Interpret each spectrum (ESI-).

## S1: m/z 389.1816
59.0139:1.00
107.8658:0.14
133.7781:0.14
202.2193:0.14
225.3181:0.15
Tentative composition C18H29O9-. (p = 0.88). It comes off at 1.3 min. Energy setting: 30.
Peaks: 59.0139 C2H3O2-

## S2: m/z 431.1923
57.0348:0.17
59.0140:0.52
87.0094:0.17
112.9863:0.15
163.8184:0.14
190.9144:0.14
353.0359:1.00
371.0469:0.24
Composition C20H31O10-; not identified further. A better scan would help confirm this. Some main peaks are unassigned, so the spectrum may be mixed. The spectrum may be mixed. It comes off at 1.3 min. Energy setting: 30.

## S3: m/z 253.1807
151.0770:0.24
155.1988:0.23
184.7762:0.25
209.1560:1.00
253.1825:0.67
C15H25O3-; most likely C15H26O3 as [M-H]-. No structure assigned. The spectrum may be mixed. It comes off at 1.3 min. Energy setting: 30.

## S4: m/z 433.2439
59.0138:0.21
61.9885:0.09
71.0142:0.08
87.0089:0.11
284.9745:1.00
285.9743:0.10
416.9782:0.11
Tentative composition C21H37O9-. This ion alone may not settle the call. Some main peaks are unassigned, so the spectrum may be mixed. The spectrum may be mixed. It comes off at 1.3 min. Energy setting: 30.

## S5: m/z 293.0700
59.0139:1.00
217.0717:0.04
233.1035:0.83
Formula candidates: C11H17O7S- 0.79. The first would be C11H18O7S as [M-H]-. If C11H17O7S-: fragment formulas: 233.1035 C10H17O6-, 59.0139 C2H3O2-. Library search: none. The spectrum may be mixed. It comes off at 1.3 min. Energy setting: 30.

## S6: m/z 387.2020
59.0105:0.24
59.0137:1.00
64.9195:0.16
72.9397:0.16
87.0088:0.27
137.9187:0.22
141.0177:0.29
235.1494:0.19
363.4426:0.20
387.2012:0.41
Composition C19H31O8-; not identified further. A better scan would help confirm this. (p = 0.98) The spectrum may be mixed. It comes off at 1.3 min. Energy setting: 30.
Peaks: 387.2012 C19H31O8- precursor; 235.1494 C18H19-; 87.0088 C3H3O3-; 59.0137 C2H3O2-

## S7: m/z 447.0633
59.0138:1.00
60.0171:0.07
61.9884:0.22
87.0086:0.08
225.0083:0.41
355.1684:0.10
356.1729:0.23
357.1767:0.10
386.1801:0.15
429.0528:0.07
No confident formula. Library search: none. The spectrum may be mixed. It comes off at 1.3 min. Energy setting: 30.

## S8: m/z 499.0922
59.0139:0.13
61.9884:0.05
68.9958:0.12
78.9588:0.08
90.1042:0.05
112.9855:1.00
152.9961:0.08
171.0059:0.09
No confident formula. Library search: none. The spectrum may be mixed. It comes off at 1.3 min. Energy setting: 30.

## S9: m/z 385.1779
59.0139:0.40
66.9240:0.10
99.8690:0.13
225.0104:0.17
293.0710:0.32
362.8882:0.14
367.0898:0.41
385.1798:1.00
Tentative composition C20H30ClO5-. This ion alone may not settle the call. The spectrum may be mixed. It comes off at 1.3 min. Energy setting: 30.

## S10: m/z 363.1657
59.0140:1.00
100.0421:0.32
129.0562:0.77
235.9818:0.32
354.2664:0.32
Tentative composition C16H27O9-. (p = 0.89) The spectrum may be mixed. It comes off at 1.3 min. Energy setting: 30.
Peaks: 129.0562 C6H9O3-; 59.0140 C2H3O2-

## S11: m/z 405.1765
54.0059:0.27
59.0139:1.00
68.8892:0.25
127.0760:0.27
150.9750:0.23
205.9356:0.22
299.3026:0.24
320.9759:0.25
Tentative composition C18H29O10-. A better scan would help confirm this. Some main peaks are unassigned, so the spectrum may be mixed. The spectrum may be mixed. It comes off at 1.3 min. Energy setting: 30.

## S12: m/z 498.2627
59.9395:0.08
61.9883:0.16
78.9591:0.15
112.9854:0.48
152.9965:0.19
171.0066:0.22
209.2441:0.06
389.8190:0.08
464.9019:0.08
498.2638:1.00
Tentative composition C25H41NO7P-. This spectrum alone may not be enough to confirm it. It comes off at 1.4 min. Energy setting: 30.

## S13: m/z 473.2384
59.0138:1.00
Tentative composition C23H37O10-. This ion alone may not settle the call. (p = 0.87) The spectrum may be mixed. It comes off at 1.4 min. Energy setting: 30.
Peaks: 59.0138 C2H3O2-

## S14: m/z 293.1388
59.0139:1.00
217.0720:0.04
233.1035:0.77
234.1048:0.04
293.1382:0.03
Tentative composition C16H21O5-. (p = 0.54) The spectrum may be mixed. It comes off at 1.4 min. Energy setting: 30.
Peaks: 293.1382 C16H21O5- precursor; 59.0139 C2H3O2-

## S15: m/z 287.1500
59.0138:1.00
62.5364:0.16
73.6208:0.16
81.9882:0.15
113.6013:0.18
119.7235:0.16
C14H23O6-; most likely C14H24O6 as [M-H]-. No structure assigned. A better scan would help confirm this. (p = 0.75) The spectrum may be mixed. It comes off at 1.4 min. Energy setting: 30.
Peaks: 59.0138 C2H3O2-

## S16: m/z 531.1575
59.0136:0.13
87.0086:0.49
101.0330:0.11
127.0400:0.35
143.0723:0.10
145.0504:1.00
No confident formula. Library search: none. The spectrum may be mixed. It comes off at 1.4 min. Energy setting: 30.

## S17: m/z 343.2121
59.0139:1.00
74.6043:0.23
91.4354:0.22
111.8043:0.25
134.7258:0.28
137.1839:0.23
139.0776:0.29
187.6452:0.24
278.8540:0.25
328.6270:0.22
Tentative composition C18H31O6-. Some main peaks are unassigned, so the spectrum may be mixed. The spectrum may be mixed. It comes off at 1.4 min. Energy setting: 30.

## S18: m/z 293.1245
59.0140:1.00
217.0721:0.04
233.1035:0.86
Tentative composition C12H21O8-. This ion alone may not settle the call. (p = 0.83). It comes off at 1.4 min. Energy setting: 30.
Peaks: 233.1035 C10H17O6-; 217.0721 C9H13O6-; 59.0140 C2H3O2-

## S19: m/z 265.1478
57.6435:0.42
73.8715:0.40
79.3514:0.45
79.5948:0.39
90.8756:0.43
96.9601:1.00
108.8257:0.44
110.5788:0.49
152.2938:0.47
Composition C12H25O4S-; not identified further. A better scan would help confirm this. Some main peaks are unassigned, so the spectrum may be mixed. It comes off at 1.4 min. Energy setting: 30.

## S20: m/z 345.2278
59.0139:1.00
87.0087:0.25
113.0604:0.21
Tentative composition C18H33O6-. (p = 0.85) The spectrum may be mixed. It comes off at 1.4 min. Energy setting: 30.
Peaks: 113.0604 C6H9O2-; 87.0087 C3H3O3-; 59.0139 C2H3O2-

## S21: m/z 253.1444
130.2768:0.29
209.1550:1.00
C14H21O4-; most likely C14H22O4 as [M-H]-. No structure assigned. A better scan would help confirm this. (p = 0.74) The spectrum may be mixed. It comes off at 1.4 min. Energy setting: 30.
Peaks: 209.1550 C13H21O2-
Structure candidates for C14H22O4 [M-H]-, most likely first: 25% C=C1C(=O)OC(CCCCCCCC)C1C(=O)O; 75% none of these

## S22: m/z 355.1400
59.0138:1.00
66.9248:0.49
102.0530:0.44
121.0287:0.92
Tentative composition C17H23O8-. A better scan would help confirm this. (p = 0.83) The spectrum may be mixed. It comes off at 1.4 min. Energy setting: 30.
Peaks: 121.0287 C7H5O2-; 59.0138 C2H3O2-

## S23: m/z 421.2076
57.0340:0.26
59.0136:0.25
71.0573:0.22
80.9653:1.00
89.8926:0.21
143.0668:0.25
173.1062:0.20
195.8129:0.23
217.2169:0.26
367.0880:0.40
Tentative composition C19H33O10-. A better scan would help confirm this. Some main peaks are unassigned, so the spectrum may be mixed. The spectrum may be mixed. It comes off at 1.4 min. Energy setting: 30.

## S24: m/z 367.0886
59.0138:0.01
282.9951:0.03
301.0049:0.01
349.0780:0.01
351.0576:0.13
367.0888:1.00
Likely metal adduct ion. (p = 0.60). It comes off at 1.4 min. Energy setting: 30.

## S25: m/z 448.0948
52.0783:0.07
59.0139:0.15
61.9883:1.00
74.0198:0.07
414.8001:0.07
Formula candidates: C14H26NO11S2- 0.83. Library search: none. It comes off at 1.4 min. Energy setting: 30.

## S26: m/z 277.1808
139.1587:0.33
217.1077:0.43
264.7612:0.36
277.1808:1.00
Tentative composition C17H25O3-. A better scan would help confirm this. The spectrum may be mixed. It comes off at 1.4 min. Energy setting: 30.

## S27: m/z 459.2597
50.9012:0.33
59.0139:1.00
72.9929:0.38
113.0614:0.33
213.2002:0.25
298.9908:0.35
Tentative composition C23H39O9-. A better scan would help confirm this. (p = 0.83) The spectrum may be mixed. It comes off at 1.5 min. Energy setting: 30.
Peaks: 113.0614 C6H9O2-; 72.9929 C2HO3-; 59.0139 C2H3O2-

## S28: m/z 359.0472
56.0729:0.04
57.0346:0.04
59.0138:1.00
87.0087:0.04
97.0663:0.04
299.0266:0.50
Neutral losses: C2H4O2 to 299.0266. Formula candidates: C22H12ClO3- 0.26. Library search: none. It comes off at 1.5 min. Energy setting: 30.

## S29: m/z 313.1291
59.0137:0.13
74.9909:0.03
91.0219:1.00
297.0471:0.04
Composition C15H21O7-; not identified further. This ion alone may not settle the call. Some main peaks are unassigned, so the spectrum may be mixed. The spectrum may be mixed. It comes off at 1.5 min. Energy setting: 30.

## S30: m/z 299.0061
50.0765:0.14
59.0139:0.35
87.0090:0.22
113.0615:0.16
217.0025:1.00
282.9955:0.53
No confident formula. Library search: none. The spectrum may be mixed. It comes off at 1.5 min. Energy setting: 30.

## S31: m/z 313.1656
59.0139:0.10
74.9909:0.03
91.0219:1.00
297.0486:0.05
Tentative composition C16H25O6-. A better scan would help confirm this. Some main peaks are unassigned, so the spectrum may be mixed. The spectrum may be mixed. It comes off at 1.5 min. Energy setting: 30.

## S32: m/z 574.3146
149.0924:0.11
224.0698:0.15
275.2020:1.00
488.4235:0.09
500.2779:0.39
Tentatively the lipid LPC 18:4 (C26H46NO7P, [M+CH3COO]-). (p = 0.64). It comes off at 1.5 min. Energy setting: 30.
Peaks: 500.2779 C25H43NO7P-; 275.2020 C18H27O2-; 224.0698 C7H15NO5P-

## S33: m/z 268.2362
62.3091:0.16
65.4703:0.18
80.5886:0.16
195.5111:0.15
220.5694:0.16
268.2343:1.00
Composition C17H31O2-; not identified further. What was isolated is the M+1 isotope of that ion. It comes off at 1.5 min. Energy setting: 30.

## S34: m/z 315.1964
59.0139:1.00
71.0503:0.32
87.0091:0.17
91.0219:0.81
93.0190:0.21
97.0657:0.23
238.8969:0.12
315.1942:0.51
No confident formula. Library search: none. The spectrum may be mixed. It comes off at 1.5 min. Energy setting: 30.

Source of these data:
Species: Caenorhabditis elegans
Acquired on: Thermo Orbitrap ID-X Tribrid
Medium: NGM plates with OP50, 51 mM NaCl
Genotype: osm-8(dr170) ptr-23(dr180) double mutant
Method: negative mode lipidomics, C18
Material: whole worms (day 1 adults)
Time: day 1 adult
This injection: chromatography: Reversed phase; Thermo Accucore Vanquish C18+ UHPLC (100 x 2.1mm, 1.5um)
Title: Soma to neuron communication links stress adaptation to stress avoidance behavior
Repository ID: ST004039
